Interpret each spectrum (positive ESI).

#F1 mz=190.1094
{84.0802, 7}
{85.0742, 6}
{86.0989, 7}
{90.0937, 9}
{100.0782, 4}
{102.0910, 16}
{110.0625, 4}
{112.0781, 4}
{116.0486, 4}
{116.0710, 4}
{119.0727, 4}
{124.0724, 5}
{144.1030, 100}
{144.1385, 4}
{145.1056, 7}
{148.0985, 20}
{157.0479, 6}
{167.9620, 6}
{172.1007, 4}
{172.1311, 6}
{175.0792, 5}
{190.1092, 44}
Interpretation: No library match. No confident formula. Losses from the precursor: C2H2O to 148.0985. Low-mass fragments fit 148.0985 C6H14NO3+, 144.1030 C7H14NO2+. It comes off at 0.5 min.

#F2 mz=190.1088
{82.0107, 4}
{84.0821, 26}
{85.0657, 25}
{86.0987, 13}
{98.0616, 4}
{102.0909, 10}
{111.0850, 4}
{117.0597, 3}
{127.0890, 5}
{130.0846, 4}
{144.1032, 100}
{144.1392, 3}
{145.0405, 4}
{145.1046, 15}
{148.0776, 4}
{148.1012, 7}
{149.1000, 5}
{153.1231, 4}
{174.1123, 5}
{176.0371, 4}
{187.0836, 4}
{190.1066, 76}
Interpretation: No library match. No confident formula. Losses from the precursor: CH2O2 to 144.1032. Low-mass fragments fit 144.1032 C7H14NO2+, 85.0657 C5H9O+. It comes off at 0.6 min.

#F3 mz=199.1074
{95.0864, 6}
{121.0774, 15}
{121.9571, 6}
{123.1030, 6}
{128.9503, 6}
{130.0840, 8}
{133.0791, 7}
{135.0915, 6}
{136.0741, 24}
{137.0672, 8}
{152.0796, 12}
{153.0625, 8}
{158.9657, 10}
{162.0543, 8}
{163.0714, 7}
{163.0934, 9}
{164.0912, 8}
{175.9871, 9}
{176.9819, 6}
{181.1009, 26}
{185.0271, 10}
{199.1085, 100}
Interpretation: Tentative composition C9H15N2O3+. Another ion of the same compound would help confirm this. It comes off at 0.6 min.

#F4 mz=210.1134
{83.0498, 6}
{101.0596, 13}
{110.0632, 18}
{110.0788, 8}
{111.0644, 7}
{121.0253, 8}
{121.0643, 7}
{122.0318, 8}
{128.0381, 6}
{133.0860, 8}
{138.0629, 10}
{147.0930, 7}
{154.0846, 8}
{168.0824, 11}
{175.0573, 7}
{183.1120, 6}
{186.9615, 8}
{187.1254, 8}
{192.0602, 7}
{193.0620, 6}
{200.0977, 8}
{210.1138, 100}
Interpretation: Tentative composition C11H16NO3+. A better scan would help confirm this. It comes off at 0.6 min.

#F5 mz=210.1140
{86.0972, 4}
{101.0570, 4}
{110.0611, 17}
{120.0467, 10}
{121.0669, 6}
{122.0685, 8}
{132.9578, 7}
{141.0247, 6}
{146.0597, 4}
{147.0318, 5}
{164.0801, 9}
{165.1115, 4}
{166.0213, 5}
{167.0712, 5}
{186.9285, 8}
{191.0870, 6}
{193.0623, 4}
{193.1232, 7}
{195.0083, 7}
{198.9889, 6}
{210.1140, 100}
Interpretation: Tentative composition C11H16NO3+. A better scan would help confirm this. It comes off at 0.7 min.

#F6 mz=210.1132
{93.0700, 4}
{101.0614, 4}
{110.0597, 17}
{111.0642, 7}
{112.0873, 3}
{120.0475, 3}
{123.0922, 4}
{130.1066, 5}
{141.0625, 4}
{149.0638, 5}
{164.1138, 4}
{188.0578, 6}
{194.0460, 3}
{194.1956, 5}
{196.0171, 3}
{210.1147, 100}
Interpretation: Tentative composition C11H16NO3+. A better scan would help confirm this. It comes off at 0.7 min.

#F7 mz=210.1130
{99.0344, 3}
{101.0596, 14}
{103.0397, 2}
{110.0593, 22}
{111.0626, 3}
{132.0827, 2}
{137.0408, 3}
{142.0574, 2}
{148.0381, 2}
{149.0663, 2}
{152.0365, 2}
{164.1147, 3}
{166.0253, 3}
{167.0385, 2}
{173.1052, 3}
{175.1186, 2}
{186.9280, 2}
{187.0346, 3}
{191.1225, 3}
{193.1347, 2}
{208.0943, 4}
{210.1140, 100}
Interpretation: Tentative composition C11H16NO3+. It comes off at 0.7 min.

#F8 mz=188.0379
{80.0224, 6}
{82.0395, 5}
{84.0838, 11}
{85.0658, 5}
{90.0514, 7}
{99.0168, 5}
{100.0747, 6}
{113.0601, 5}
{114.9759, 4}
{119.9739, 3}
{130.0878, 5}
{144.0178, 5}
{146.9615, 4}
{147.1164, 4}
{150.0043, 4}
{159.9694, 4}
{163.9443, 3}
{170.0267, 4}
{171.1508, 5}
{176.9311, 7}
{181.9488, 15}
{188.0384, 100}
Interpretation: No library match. No confident formula. Low-mass fragments fit 85.0658 C5H9O+. It comes off at 0.7 min.

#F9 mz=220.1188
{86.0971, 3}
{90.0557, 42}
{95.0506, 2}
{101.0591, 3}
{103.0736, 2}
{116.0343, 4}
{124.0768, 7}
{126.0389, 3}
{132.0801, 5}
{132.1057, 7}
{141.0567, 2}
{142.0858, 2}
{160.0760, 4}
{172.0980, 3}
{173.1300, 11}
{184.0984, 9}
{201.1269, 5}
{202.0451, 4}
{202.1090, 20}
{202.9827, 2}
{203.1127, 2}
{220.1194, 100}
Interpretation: Tentatively pantothenic acid, CC(C)(CO)C(O)C(=O)NCCC(=O)O (C9H17NO5, [M+H]+). Confidence 0.58. It comes off at 0.8 min.
Candidates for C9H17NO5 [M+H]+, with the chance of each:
0.58 pantothenic acid, CC(C)(CO)C(O)C(=O)NCCC(=O)O
0.42 none of these
Peak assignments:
220.1194 = C9H18NO5+ precursor
202.1090 = C9H16NO4+ (H2O lost)
184.0984 = C9H14NO3+ (2 H2O lost)
172.0980 = C8H14NO3+ (CH4O2 lost)
124.0768 = C7H10NO+ (C2H8O4 lost)
116.0343 = C4H6NO3+ (C5H12O2 lost)
95.0506 = C6H7O+ (C3H11NO4 lost)
90.0557 = C3H8NO2+ (C6H10O3 lost)
86.0971 = C5H12N+ (C4H6O5 lost)

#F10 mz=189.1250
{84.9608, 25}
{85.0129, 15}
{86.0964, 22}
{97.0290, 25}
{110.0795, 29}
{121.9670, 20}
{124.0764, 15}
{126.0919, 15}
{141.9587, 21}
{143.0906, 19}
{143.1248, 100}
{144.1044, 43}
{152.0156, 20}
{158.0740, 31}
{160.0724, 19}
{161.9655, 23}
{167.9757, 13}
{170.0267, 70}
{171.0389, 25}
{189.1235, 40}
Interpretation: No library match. No confident formula. Losses from the precursor: CH3NO to 144.1044. Low-mass fragments fit 86.0964 C5H12N+. It comes off at 0.8 min.

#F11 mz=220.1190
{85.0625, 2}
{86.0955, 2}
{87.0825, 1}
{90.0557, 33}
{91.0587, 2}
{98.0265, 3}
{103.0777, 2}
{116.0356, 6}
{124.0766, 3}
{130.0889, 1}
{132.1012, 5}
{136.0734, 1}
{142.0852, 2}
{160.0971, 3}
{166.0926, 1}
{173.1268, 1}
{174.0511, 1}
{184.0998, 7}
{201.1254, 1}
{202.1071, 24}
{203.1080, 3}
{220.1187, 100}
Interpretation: Ion formula C9H18NO5+; adduct and structure open. A better scan would help confirm this. It comes off at 0.8 min.

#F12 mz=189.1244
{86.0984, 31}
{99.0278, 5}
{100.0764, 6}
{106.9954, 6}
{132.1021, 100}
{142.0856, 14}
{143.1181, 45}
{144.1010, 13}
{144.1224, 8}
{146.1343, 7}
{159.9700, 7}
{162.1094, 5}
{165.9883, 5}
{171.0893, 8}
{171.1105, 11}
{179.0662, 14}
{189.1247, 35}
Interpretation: [M+H]+ of C8H16N2O3; probably Gly-Leu, CC(C)CC(NC(=O)CN)C(=O)O or a near isomer. Likely class: Carboxylic acids and derivatives. A better scan would help confirm this. Confidence 0.73. It comes off at 0.9 min.
Candidates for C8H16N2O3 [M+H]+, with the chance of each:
0.73 Gly-Leu, CC(C)CC(NC(=O)CN)C(=O)O
0.03 Gly-Ile, CCC(C)C(NC(=O)CN)C(=O)O
0.24 none of these
Peak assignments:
189.1247 = C8H17N2O3+ precursor
143.1181 = C7H15N2O+ (CH2O2 lost)
132.1021 = C6H14NO2+ (C2H3NO lost)
100.0764 = C5H10NO+ (C3H7NO2 lost)

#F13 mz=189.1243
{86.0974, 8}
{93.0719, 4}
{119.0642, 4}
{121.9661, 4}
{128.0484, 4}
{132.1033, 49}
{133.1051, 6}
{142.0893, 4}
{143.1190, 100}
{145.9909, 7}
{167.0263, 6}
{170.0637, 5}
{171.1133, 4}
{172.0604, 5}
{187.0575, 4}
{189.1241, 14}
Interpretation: Likely formula C8H16N2O3 ([M+H]+, ion C8H17N2O3+). A better scan would help confirm this. Confidence 0.91. It comes off at 0.9 min.
Candidates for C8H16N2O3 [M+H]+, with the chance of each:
0.30 Gly-Leu, CC(C)CC(NC(=O)CN)C(=O)O
0.10 Gly-Ile, CCC(C)C(NC(=O)CN)C(=O)O
0.60 none of these
Peak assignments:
189.1241 = C8H17N2O3+ precursor
171.1133 = C8H15N2O2+ (H2O lost)
143.1190 = C7H15N2O+ (CH2O2 lost)
132.1033 = C6H14NO2+ (C2H3NO lost)
86.0974 = C5H12N+ (C3H5NO3 lost)

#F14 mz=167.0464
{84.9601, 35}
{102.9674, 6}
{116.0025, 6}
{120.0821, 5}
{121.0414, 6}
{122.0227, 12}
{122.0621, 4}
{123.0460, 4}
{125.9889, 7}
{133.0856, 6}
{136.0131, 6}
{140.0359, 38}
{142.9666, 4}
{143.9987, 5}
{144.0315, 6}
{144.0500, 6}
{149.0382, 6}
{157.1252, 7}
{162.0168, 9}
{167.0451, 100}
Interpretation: Tentative composition C7H7N2O3+. A better scan would help confirm this. It comes off at 1.0 min.

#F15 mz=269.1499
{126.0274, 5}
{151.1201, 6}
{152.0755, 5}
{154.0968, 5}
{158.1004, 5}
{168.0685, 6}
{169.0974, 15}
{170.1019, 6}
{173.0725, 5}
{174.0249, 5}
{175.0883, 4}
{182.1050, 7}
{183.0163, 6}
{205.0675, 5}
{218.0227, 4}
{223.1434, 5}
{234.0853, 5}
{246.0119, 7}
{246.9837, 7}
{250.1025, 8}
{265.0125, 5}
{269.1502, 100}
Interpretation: Tentative composition C13H21N2O4+. Another ion of the same compound would help confirm this. It comes off at 1.0 min.

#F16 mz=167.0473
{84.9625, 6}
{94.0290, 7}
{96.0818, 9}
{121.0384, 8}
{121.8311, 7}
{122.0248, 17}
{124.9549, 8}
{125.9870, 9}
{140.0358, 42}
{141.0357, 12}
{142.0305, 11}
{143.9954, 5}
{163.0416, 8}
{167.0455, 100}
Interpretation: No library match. No confident formula. Low-mass fragments fit 140.0358 C6H6NO3+. It comes off at 1.0 min.

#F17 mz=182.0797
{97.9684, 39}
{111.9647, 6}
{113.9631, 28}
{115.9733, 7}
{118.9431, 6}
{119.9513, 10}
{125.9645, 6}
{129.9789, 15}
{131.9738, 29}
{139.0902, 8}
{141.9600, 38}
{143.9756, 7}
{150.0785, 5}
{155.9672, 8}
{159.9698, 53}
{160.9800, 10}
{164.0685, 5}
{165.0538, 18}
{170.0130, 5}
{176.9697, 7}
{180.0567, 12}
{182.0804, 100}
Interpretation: Reads as inorganic or metal-containing ion. Confidence 0.80. It comes off at 1.3 min.

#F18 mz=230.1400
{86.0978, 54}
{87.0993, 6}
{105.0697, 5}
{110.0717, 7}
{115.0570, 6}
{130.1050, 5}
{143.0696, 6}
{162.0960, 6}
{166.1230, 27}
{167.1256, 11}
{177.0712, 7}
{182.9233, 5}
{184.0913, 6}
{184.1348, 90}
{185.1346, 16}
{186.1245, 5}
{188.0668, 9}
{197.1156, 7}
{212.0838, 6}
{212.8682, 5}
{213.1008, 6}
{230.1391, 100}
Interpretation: Likely formula C11H19NO4 ([M+H]+, ion C11H20NO4+). Likely class: Carboxylic acids and derivatives. A better scan would help confirm this. Confidence 0.89. It comes off at 1.4 min.
Peak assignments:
230.1391 = C11H20NO4+ precursor
184.1348 = C10H18NO2+ (CH2O2 lost)
166.1230 = C10H16NO+ (CH2O2 + H2O lost)
105.0697 = C8H9+ (C3H11NO4 lost)
86.0978 = C5H12N+ (C6H8O4 lost)

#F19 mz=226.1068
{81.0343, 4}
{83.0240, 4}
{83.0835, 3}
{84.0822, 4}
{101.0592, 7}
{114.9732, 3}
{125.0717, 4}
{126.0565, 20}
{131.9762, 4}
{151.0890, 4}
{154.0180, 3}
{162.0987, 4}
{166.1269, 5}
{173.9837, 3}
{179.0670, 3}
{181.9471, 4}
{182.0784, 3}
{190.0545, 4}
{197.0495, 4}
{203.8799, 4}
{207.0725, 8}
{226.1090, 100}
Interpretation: Tentative composition C11H16NO4+. A better scan would help confirm this. It comes off at 1.4 min.

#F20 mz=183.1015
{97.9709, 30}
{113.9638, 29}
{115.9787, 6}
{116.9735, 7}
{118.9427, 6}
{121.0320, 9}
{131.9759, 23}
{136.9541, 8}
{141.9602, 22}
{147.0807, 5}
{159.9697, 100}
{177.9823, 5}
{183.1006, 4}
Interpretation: Reads as inorganic or metal-containing ion. Confidence 0.80. It comes off at 1.4 min.

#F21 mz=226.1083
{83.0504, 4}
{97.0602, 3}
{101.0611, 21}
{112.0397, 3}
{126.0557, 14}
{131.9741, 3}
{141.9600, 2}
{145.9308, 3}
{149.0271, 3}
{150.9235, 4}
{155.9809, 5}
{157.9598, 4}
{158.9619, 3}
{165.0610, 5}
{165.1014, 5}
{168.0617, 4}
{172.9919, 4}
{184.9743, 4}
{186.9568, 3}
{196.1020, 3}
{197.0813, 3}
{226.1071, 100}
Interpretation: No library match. Candidate ion formulas, none certain: C11H16NO4+ (32% of fragment height). Low-mass fragments fit 126.0557 C6H8NO2+, 112.0397 C5H6NO2+, 101.0611 C5H9O2+, 83.0504 C5H7O+. It comes off at 1.4 min.

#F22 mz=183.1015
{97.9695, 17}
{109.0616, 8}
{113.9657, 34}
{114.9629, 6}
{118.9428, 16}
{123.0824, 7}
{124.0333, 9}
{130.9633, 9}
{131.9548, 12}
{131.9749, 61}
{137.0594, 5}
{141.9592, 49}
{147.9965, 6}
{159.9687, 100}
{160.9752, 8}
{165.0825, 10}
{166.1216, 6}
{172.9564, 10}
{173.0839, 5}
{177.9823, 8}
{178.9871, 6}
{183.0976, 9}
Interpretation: Reads as inorganic or metal-containing ion. Confidence 0.80. It comes off at 1.4 min.

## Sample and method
Sample origin: Homo sapiens
Acquired on: maXis impact HD
Study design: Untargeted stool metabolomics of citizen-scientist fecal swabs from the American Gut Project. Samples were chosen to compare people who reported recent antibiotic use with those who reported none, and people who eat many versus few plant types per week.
Material: stool (fecal swab)
Extract: 90% ethanol-water
Method: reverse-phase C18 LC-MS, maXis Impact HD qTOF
Title: American Gut Phase 1 - Metabolomics
Keywords: human, stool, fecal, metabolome
